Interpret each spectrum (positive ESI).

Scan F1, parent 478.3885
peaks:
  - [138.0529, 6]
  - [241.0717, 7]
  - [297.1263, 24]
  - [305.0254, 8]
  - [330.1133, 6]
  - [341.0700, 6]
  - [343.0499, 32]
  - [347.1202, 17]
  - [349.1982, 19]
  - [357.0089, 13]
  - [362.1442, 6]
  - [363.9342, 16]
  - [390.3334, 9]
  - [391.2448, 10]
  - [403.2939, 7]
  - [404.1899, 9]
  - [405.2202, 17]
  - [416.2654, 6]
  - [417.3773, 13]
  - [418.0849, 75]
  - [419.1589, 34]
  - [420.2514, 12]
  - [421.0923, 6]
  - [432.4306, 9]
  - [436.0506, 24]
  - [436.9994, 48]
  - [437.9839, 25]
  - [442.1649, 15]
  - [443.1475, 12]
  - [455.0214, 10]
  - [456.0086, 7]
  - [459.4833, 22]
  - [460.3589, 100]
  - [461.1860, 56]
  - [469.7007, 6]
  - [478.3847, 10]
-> Best ion formula, uncertain: C29H52NO4+. This scan alone may not settle the call. Some main peaks are unassigned, so the spectrum may be mixed. RT = 1863 s

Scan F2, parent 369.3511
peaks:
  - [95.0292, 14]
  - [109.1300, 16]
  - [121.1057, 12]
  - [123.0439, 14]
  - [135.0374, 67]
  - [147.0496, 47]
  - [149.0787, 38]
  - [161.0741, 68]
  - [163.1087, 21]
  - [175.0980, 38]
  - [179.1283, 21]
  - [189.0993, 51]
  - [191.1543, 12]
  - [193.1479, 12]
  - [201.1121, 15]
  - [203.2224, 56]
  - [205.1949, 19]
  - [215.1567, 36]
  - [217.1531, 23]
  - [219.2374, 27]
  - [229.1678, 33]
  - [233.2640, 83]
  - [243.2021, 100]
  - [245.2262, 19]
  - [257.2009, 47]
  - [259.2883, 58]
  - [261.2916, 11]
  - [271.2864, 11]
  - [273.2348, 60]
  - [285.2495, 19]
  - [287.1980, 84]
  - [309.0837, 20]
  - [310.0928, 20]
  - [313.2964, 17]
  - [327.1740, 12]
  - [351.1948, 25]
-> Composition C27H45+; not identified further. This scan alone may not settle the call. Some main peaks are unassigned, so the spectrum may be mixed. RT = 1807 s

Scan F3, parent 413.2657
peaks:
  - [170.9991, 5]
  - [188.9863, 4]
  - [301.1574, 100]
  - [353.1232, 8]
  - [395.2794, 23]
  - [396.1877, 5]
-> Composition C24H38NaO4+; not identified further. Another ion of the same compound would help confirm this. Some main peaks are unassigned, so the spectrum may be mixed. RT = 1862 s

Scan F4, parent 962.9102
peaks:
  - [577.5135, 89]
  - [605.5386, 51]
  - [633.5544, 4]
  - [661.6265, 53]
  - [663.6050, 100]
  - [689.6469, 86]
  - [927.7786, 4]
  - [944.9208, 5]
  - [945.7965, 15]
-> Composition C61H120NO6+; not identified further. RT = 1836 s

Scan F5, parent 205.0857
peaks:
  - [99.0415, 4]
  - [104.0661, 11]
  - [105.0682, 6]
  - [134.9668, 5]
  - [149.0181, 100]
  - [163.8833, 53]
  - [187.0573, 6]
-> Best ion formula, uncertain: C12H13O3+. This scan alone may not settle the call. Some main peaks are unassigned, so the spectrum may be mixed. RT = 1843 s

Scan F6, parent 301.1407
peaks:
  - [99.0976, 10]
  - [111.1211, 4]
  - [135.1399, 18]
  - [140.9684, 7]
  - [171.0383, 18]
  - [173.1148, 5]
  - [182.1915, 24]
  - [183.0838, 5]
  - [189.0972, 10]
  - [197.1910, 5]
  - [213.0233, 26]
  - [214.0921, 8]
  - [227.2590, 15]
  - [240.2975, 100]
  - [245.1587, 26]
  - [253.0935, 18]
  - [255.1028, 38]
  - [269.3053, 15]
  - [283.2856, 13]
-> Best ion formula, uncertain: C16H22NaO4+. This scan alone may not settle the call. Some main peaks are unassigned, so the spectrum may be mixed. RT = 1832 s

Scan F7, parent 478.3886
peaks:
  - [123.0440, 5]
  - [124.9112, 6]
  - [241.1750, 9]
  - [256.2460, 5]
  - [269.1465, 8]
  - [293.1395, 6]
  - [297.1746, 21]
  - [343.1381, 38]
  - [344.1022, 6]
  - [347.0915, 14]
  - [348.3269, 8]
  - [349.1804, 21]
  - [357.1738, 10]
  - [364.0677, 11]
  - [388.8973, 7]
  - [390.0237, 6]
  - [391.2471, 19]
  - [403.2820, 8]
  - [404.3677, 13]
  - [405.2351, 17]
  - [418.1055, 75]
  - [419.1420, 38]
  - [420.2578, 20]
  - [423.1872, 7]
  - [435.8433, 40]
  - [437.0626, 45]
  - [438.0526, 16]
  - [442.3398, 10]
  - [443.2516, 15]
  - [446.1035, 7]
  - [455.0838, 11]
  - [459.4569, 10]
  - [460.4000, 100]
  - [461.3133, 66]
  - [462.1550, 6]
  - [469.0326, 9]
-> Best ion formula, uncertain: C29H52NO4+. This scan alone may not settle the call. Some main peaks are unassigned, so the spectrum may be mixed. RT = 1815 s

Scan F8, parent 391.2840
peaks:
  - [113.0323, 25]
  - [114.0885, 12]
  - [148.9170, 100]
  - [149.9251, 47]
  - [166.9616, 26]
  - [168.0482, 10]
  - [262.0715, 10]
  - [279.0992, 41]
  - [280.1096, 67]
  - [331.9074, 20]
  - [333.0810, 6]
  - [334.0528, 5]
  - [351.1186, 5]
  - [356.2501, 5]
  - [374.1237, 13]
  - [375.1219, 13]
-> Composition C24H39O4+; not identified further. This scan alone may not settle the call. Some main peaks are unassigned, so the spectrum may be mixed. RT = 1848 s

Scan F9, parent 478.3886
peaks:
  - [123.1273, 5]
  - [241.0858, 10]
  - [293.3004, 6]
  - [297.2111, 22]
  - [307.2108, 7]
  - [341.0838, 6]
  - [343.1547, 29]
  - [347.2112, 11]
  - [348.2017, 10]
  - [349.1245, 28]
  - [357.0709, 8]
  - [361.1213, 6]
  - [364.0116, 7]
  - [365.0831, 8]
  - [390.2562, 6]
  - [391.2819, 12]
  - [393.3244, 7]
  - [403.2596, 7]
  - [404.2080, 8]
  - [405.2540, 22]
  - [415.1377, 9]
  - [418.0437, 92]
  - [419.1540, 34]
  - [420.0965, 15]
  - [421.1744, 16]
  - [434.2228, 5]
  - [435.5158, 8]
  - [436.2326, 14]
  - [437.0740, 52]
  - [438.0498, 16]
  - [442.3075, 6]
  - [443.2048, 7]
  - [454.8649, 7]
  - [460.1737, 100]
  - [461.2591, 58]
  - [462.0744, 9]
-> Best ion formula, uncertain: C29H52NO4+. Some main peaks are unassigned, so the spectrum may be mixed. RT = 1852 s

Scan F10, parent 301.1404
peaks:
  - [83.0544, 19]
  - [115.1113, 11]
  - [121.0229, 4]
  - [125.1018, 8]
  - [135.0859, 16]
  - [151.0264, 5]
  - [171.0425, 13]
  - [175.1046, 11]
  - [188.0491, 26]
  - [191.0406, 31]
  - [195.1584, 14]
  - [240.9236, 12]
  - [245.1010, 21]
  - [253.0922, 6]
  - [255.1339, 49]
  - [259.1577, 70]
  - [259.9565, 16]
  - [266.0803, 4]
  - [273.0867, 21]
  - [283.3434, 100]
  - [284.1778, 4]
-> Best ion formula, uncertain: C16H22NaO4+. This scan alone may not settle the call. Some main peaks are unassigned, so the spectrum may be mixed. RT = 1810 s

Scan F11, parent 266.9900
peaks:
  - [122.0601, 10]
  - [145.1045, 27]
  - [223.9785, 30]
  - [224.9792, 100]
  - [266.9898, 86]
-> Reads as inorganic or metal-containing ion. (p = 0.80). RT = 1808 s

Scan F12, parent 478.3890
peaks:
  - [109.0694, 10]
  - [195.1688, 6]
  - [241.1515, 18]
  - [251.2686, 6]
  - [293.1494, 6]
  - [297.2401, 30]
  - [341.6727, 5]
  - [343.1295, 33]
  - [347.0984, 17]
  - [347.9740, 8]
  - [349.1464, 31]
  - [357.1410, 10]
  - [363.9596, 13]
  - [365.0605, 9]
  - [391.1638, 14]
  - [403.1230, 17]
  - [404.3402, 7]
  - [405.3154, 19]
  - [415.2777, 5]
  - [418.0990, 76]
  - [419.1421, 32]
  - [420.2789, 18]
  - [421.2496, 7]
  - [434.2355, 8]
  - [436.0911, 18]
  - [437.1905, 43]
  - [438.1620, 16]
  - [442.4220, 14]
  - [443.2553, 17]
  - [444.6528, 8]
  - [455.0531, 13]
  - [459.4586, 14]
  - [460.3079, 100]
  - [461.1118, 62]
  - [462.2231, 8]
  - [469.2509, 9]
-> Best ion formula, uncertain: C29H52NO4+. This scan alone may not settle the call. Some main peaks are unassigned, so the spectrum may be mixed. RT = 1841 s

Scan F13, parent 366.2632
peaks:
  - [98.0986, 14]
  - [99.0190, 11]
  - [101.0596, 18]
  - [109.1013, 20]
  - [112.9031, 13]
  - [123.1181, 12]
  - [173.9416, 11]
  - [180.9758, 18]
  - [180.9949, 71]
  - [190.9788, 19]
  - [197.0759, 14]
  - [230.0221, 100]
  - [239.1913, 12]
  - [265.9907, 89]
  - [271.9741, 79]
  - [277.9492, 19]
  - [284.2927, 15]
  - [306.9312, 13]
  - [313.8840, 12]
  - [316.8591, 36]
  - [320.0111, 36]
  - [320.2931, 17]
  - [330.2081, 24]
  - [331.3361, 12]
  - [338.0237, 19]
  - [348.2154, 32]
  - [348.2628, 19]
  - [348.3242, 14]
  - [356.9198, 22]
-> Best ion formula, uncertain: C21H36NO4+. This scan alone may not settle the call. RT = 1858 s

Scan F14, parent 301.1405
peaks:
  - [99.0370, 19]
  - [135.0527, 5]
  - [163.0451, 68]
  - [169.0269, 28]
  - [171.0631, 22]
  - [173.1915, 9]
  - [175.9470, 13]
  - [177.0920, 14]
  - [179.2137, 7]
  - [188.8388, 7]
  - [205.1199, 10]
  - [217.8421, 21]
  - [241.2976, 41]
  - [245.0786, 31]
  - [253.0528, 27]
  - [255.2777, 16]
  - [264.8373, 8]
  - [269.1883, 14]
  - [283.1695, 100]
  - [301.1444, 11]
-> Best ion formula, uncertain: C16H22NaO4+. This scan alone may not settle the call. Some main peaks are unassigned, so the spectrum may be mixed. RT = 1843 s

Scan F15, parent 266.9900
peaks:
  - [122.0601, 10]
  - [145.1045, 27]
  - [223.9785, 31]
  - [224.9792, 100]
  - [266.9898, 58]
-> Reads as inorganic or metal-containing ion. (p = 0.80). RT = 1848 s

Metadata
MS platform: LTQ Velos ETD
Sample: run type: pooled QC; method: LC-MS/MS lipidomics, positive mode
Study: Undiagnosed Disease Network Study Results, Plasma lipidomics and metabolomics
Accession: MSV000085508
